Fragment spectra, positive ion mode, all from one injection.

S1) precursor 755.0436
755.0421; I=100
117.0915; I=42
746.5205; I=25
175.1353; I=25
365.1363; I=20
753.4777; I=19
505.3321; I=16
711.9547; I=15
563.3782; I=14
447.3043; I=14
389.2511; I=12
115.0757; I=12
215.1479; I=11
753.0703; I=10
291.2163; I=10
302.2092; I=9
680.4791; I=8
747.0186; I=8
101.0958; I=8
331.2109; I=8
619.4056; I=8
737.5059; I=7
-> Small ions: 115.0757 C6H11O2+, 101.0958 C6H13O+. Formula: undetermined. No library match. tR 503 s.

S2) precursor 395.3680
395.3681; I=100 (C29H47+ precursor)
145.1013; I=14 (C11H13+)
159.1176; I=14 (C12H15+)
81.0697; I=10 (C6H9+)
133.1011; I=10 (C10H13+)
147.1173; I=6 (C11H15+)
173.1331; I=4 (C13H17+)
131.0854; I=4 (C10H11+)
95.0852; I=4 (C7H11+)
85.1012; I=3 (C6H13+)
255.2104; I=3 (C19H27+)
157.1018; I=3 (C12H13+)
213.1634; I=3 (C16H21+)
199.1498; I=3
241.1947; I=3 (C18H25+)
107.0860; I=3 (C8H11+)
123.1163; I=2 (C9H15+)
161.1329; I=2 (C12H17+)
97.1009; I=2 (C7H13+)
111.1161; I=2 (C8H15+)
135.1160; I=2 (C10H15+)
227.1788; I=2 (C17H23+)
-> Ion formula probably C29H47+. Likely class: Steroids and steroid derivatives. tR 501 s.
Candidates, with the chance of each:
0.19 Ikshusterol, CCC(CCC(C)C1CCC2C3C(O)C=C4CC(O)CCC4(C)C3CCC12C)C(C)C as [M+H-2H2O]+
0.04 Stigmast-4-ene-3,6-diol, CCC(CCC(C)C1CCC2C3CC(O)C4=CC(O)CCC4(C)C3CCC12C)C(C)C as [M+H-2H2O]+
0.04 CCC(CCC(C)C1CCC2C3C=CC4=CC=CCC4(C)C3CCC12C)C(C)C as [M+H]+
0.73 none of these

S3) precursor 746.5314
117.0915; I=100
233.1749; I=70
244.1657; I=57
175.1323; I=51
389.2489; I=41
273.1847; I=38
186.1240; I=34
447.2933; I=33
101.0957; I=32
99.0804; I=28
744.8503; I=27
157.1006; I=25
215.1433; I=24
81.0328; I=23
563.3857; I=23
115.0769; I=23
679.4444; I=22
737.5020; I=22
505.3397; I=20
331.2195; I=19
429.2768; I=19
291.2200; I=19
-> Small ions: 157.1006 C12H13+, 101.0957 C6H13O+, 99.0804 C6H11O+. Formula: undetermined. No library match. tR 502 s.

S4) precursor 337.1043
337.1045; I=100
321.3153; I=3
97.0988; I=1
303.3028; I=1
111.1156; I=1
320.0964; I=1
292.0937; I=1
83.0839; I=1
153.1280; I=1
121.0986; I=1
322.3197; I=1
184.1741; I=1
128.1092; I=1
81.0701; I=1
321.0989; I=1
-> Ion formula probably C18H18NaO5+. This scan alone may not settle the call. tR 504 s.

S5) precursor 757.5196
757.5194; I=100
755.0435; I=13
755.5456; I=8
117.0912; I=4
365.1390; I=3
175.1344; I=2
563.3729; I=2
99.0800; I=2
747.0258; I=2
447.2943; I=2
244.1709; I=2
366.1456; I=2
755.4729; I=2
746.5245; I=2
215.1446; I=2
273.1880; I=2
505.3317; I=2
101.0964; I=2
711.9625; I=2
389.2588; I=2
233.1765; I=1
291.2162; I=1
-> Small ions: 117.0912 C6H13O2+, 101.0964 C6H13O+, 99.0800 C6H11O+. Formula: undetermined. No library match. tR 502 s.

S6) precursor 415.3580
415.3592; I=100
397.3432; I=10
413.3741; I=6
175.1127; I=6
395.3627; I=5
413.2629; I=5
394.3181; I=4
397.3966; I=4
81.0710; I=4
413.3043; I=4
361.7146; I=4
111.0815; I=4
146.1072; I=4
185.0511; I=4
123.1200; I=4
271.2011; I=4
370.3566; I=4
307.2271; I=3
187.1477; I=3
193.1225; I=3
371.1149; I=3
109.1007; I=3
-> Ion formula C28H47O2+; adduct and structure open. This scan alone may not settle the call. tR 496 s.

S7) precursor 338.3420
338.3416; I=100 (C22H44NO+ precursor)
321.3154; I=18 (C22H41O+ (loss of NH3))
83.0859; I=6 (C6H11+)
303.3050; I=5 (C22H39+ (loss of H2O + NH3))
322.3163; I=4
97.1006; I=4 (C7H13+)
135.1160; I=4 (C10H15+)
128.1076; I=3 (C7H14NO+)
100.0762; I=3 (C5H10NO+)
123.1150; I=3
109.1013; I=2 (C8H13+)
95.0857; I=2 (C7H11+)
226.2174; I=2 (C14H28NO+)
121.1015; I=2 (C9H13+)
111.1165; I=2 (C8H15+)
81.0693; I=2 (C6H9+)
114.0902; I=2
142.1220; I=2 (C8H16NO+)
170.1565; I=2
149.1332; I=2 (C11H17+)
125.1323; I=2 (C9H17+)
85.1015; I=2 (C6H13+)
-> Tentatively the lipid FA 22:1 amide (C22H43NO, [M+H]+). tR 499 s.

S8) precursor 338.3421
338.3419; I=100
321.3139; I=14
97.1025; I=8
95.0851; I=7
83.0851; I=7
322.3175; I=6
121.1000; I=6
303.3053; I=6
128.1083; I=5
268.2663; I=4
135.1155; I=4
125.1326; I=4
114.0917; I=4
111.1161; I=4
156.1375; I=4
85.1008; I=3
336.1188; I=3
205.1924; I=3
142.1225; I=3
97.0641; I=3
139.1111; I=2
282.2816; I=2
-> Ion formula C22H44NO+; adduct and structure open. tR 500 s.

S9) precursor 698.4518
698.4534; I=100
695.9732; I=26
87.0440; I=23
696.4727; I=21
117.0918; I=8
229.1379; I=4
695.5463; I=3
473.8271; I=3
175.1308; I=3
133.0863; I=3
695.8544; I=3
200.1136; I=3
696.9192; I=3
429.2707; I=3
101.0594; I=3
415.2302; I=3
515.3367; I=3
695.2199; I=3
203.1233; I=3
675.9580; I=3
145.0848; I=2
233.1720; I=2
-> Small ions: 133.0863 C6H13O3+, 101.0594 C5H9O2+, 87.0440 C4H7O2+. Formula: undetermined. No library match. tR 506 s.

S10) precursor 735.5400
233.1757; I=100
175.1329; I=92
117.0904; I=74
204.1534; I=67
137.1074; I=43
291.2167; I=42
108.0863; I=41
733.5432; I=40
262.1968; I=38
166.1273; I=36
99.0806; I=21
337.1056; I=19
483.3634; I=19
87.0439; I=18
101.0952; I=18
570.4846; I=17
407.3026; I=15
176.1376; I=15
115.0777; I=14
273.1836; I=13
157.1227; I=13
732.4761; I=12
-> Small ions: 157.1227 C9H17O2+, 137.1074 C8H13N2+, 99.0806 C6H11O+, 87.0439 C4H7O2+. Formula: undetermined. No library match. tR 504 s.

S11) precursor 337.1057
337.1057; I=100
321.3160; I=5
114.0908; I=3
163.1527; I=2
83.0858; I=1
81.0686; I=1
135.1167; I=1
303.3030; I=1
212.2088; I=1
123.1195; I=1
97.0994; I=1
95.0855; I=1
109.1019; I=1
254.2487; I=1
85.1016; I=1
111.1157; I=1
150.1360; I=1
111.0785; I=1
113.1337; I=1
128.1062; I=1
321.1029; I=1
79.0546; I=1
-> Ion formula probably C18H18NaO5+. This scan alone may not settle the call. tR 501 s.

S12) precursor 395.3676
395.3675; I=100 (C29H47+ precursor)
145.1010; I=16 (C11H13+)
159.1167; I=11 (C12H15+)
133.1009; I=10 (C10H13+)
81.0700; I=7 (C6H9+)
147.1160; I=6 (C11H15+)
173.1319; I=4 (C13H17+)
157.1015; I=4 (C12H13+)
131.0853; I=4 (C10H11+)
95.0854; I=3 (C7H11+)
213.1626; I=3
111.1167; I=3 (C8H15+)
241.1952; I=3 (C18H25+)
275.2767; I=3
85.1013; I=3 (C6H13+)
119.0854; I=3 (C9H11+)
123.1160; I=3 (C9H15+)
161.1328; I=3 (C12H17+)
289.2893; I=3 (C21H37+)
187.1454; I=3
199.1497; I=2
393.2988; I=2
-> Ion formula probably C29H47+. tR 500 s.
Candidates, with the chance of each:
0.19 Ikshusterol, CCC(CCC(C)C1CCC2C3C(O)C=C4CC(O)CCC4(C)C3CCC12C)C(C)C as [M+H-2H2O]+
0.04 Stigmast-4-ene-3,6-diol, CCC(CCC(C)C1CCC2C3CC(O)C4=CC(O)CCC4(C)C3CCC12C)C(C)C as [M+H-2H2O]+
0.04 CCC(CCC(C)C1CCC2C3C=CC4=CC=CCC4(C)C3CCC12C)C(C)C as [M+H]+
0.73 none of these

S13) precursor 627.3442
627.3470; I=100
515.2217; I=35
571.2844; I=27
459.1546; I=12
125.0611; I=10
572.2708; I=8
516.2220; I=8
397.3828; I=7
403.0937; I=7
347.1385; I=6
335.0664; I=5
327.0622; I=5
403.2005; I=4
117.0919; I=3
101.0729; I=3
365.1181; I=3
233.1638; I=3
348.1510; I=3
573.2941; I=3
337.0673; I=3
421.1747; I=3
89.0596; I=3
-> Ion formula probably C36H52O7P+. This scan alone may not settle the call. tR 496 s.

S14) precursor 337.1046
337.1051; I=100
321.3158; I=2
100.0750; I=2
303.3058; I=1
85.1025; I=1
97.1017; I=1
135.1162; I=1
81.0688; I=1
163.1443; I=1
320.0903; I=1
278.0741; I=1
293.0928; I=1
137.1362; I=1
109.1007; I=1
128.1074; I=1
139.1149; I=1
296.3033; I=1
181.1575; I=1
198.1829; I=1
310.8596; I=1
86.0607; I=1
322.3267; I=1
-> Ion formula probably C18H18NaO5+. This scan alone may not settle the call. tR 503 s.

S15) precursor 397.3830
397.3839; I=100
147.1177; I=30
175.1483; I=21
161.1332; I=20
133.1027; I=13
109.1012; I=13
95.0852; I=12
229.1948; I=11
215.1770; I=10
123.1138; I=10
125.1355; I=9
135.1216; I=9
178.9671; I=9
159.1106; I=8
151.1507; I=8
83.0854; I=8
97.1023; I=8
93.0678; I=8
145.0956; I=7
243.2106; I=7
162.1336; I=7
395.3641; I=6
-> Ion formula C29H49+; adduct and structure open. tR 496 s.

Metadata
Source: Homo sapiens
Instrument: maXis
Study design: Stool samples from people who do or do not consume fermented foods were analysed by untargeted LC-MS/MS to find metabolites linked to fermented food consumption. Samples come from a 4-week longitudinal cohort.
Sample: material: feces
Title: Danone fermentation study
